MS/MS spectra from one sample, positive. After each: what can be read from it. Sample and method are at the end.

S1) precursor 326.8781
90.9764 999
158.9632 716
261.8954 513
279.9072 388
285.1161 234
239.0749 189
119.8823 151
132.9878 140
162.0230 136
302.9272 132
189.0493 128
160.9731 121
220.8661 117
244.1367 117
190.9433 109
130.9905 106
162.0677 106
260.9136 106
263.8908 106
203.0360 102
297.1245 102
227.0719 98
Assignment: Likely inorganic or metal-containing ion. This scan alone may not settle the call. (p = 0.78). Retention 14.1 min.

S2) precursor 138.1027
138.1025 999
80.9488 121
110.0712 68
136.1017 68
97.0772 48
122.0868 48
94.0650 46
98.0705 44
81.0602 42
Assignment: Tentative composition C7H12N3+. Retention 14.1 min.

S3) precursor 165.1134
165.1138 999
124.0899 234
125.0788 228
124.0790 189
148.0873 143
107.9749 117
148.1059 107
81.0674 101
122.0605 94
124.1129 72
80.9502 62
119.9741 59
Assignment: Tentative composition C8H13N4+. This scan alone may not settle the call. Retention 14.1 min.

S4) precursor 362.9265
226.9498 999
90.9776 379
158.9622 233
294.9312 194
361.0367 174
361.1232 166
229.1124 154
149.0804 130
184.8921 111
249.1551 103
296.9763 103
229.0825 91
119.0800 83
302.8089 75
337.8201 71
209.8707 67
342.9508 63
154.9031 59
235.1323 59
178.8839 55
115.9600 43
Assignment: Likely inorganic or metal-containing ion. This scan alone may not settle the call. (p = 0.74). Retention 14.1 min.

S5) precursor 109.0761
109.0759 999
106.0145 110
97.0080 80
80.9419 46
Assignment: Tentative composition C6H9N2+. May be an in-source fragment. Retention 14.1 min.

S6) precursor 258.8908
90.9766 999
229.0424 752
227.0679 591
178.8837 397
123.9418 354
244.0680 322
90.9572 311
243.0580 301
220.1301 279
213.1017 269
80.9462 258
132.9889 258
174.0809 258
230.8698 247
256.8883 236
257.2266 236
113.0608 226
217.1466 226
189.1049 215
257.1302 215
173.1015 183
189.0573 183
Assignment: Probably not a sample metabolite as such: salt cluster ion, CH5O4Cl2Na3K+. This scan alone may not settle the call. (p = 0.94). Retention 14.2 min.

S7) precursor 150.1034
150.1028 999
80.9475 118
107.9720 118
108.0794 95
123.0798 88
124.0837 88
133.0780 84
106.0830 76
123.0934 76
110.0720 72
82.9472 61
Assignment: Tentative composition C8H12N3+. This scan alone may not settle the call. Retention 14.2 min.

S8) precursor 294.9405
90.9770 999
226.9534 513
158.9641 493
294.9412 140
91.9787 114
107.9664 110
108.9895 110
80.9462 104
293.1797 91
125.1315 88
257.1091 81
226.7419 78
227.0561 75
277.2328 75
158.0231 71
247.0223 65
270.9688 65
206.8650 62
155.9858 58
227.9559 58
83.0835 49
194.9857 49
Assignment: Probably not a sample metabolite as such: salt cluster ion, C4O4F6Na3+. (p = 0.97). Retention 14.2 min.

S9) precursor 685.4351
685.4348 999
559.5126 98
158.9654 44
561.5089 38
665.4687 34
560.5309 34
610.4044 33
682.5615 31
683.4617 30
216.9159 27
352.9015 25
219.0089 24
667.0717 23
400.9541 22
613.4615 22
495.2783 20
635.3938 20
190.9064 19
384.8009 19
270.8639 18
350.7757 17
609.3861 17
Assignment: Tentative composition C42H63NaO4P+. Another ion of the same compound would help confirm this. Retention 14.3 min.

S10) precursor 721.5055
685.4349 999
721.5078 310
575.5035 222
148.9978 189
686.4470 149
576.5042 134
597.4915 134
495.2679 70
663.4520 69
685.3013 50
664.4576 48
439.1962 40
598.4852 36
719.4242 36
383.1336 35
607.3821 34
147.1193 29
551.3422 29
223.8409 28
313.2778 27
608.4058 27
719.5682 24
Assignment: Tentative composition C44H70N2O4P+. Another ion of the same compound would help confirm this. Much of the strong signal is not assigned to this ion. Retention 14.3 min.

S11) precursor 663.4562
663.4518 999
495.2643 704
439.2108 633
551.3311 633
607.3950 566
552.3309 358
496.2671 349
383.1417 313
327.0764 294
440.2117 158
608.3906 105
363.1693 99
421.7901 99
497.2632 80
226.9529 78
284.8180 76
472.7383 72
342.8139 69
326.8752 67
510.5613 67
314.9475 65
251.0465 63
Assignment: Tentatively Tris(2,4-di-tert-butylphenyl)phosphate, CC(C)(C)c1ccc(OP(=O)(Oc2ccc(C(C)(C)C)cc2C(C)(C)C)Oc2ccc(C(C)(C)C)cc2C(C)(C)C)c(C(C)(C)C)c1 or a related isomer (C42H63O4P, [M+H]+). This scan alone may not settle the call. (p = 0.54). Retention 14.3 min.
Annotated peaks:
m/z 251.0465 C12H12O4P+
m/z 327.0764 C18H16O4P+
m/z 363.1693 C20H28O4P+
m/z 383.1417 C22H24O4P+
m/z 495.2643 C30H40O4P+
m/z 551.3311 C34H48O4P+
m/z 607.3950 C38H56O4P+
m/z 663.4518 precursor
Candidates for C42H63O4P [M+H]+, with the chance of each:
Tris(2,4-di-tert-butylphenyl)phosphate, CC(C)(C)c1ccc(OP(=O)(Oc2ccc(C(C)(C)C)cc2C(C)(C)C)Oc2ccc(C(C)(C)C)cc2C(C)(C)C)c(C(C)(C)C)c1, p=0.28
CC(C)(C)c1cc(OP(=O)(Oc2ccc(C(C)(C)C)cc2C(C)(C)C)Oc2ccc(C(C)(C)C)cc2C(C)(C)C)cc(C(C)(C)C)c1, p=0.03
not listed, p=0.69

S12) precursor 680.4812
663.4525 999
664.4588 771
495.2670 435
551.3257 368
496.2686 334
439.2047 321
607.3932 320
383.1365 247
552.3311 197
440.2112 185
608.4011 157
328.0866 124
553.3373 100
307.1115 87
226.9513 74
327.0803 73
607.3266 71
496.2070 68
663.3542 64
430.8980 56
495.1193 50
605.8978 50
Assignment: Likely Tris(2,4-di-tert-butylphenyl)phosphate, CC(C)(C)c1ccc(OP(=O)(Oc2ccc(C(C)(C)C)cc2C(C)(C)C)Oc2ccc(C(C)(C)C)cc2C(C)(C)C)c(C(C)(C)C)c1 (C42H63O4P, [M+NH4]+). Likely class: Organic phosphoric acids and derivatives. (p = 0.81). Retention 14.3 min.
Annotated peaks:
m/z 439.2047 C26H32O4P+
m/z 495.2670 C30H40O4P+
m/z 551.3257 C34H48O4P+
m/z 607.3932 C38H56O4P+
m/z 663.4525 C42H64O4P+
Candidates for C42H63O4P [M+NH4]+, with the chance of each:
Tris(2,4-di-tert-butylphenyl)phosphate, CC(C)(C)c1ccc(OP(=O)(Oc2ccc(C(C)(C)C)cc2C(C)(C)C)Oc2ccc(C(C)(C)C)cc2C(C)(C)C)c(C(C)(C)C)c1, p=0.81
not listed, p=0.19

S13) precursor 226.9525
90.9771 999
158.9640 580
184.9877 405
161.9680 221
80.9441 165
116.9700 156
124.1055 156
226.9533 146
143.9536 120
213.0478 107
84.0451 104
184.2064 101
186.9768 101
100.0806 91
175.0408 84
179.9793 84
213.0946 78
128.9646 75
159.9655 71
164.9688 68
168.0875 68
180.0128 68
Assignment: Likely inorganic or metal-containing ion. (p = 0.80). Retention 14.4 min.

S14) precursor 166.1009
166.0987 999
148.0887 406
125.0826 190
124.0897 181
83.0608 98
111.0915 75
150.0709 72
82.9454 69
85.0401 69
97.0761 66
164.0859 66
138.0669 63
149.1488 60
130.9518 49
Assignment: Precursor loses C2H2O to 124.0897. No formula scored well. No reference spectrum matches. Retention 14.4 min.

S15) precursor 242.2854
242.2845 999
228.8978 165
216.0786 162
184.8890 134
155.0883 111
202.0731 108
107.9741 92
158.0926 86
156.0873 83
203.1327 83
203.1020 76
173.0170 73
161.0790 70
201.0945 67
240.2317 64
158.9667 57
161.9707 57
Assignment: Tentative composition C16H36N+. This scan alone may not settle the call. Retention 14.4 min.

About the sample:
Sample origin: Citrus sinensis
Instrument: maXis 4G
Preparation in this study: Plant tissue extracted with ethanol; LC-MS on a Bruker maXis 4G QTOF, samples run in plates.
Sample: health: Survivor; strain: Hamlin; material: Budwood; genotype: rootstock: Swingle; hlb disease rating: 1
Dataset: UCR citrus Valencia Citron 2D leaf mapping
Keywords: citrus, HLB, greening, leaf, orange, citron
